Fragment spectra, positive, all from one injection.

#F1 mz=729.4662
5-25%: 95.0897; 119.0875 [C9H11+]; 196.0043; 369.2765; 535.4707; 537.4929 [C34H65O4+]; 557.4457; 685.4190; 729.4623 [C37H71NaO10P+ (precursor)]
60-100%: 195.0036
ID: Ion C37H71NaO10P+, likely [M+Na]+ of C37H71O10P; structure open. Class: Glycerophospholipids. Confidence 0.75. RT 10.6 min.

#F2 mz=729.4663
5-25%: 84.0461; 127.1564; 163.9969; 237.2239 [C16H29O+]; 475.2460; 686.4376; 729.4670 [C37H71NaO10P+ (precursor)]
25-60%: 535.4698; 727.4996
60-100%: 195.0029 [C3H9NaO6P+]
ID: Ion formula probably C37H71NaO10P+. Confidence 0.58. RT 10.8 min.

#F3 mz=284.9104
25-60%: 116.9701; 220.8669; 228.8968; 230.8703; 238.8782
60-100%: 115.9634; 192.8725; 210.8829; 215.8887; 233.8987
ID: Reads as inorganic or metal-containing ion. Confidence 0.80. RT 11.3 min.

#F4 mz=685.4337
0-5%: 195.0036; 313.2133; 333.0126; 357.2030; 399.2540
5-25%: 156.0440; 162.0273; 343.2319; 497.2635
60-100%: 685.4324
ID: Ion formula probably C42H63NaO4P+. This ion alone may not settle the call. RT 11.5 min.

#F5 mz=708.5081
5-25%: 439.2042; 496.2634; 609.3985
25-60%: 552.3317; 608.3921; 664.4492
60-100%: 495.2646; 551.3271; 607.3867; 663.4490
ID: Losses from the precursor: C2H7N to 663.4490. Formula candidates: C40H70NO9+, score 0.14. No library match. RT 11.5 min.

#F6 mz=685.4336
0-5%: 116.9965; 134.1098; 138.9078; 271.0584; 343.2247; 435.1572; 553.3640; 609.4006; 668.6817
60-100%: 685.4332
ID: The ion is C42H63NaO4P+. This ion alone may not settle the call. RT 11.5 min.

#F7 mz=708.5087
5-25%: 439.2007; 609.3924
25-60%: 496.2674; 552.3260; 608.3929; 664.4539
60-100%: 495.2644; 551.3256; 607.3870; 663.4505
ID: Losses from the precursor: C2H7N to 663.4505. Formula candidates: C40H70NO9+, score 0.08. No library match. RT 11.6 min.

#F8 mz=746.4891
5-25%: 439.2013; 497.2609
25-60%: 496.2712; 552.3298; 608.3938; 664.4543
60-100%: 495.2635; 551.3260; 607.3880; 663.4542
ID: Formula: undetermined. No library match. RT 11.6 min.

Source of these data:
Source given for the study: environmental samples
Instrument: maXis
Study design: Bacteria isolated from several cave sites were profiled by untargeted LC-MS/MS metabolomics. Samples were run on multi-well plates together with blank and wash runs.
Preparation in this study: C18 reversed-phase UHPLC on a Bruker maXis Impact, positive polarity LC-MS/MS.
Material: bacterial isolate
Setting: cave
Dataset: Cave Bacteria Metabolic Profiling
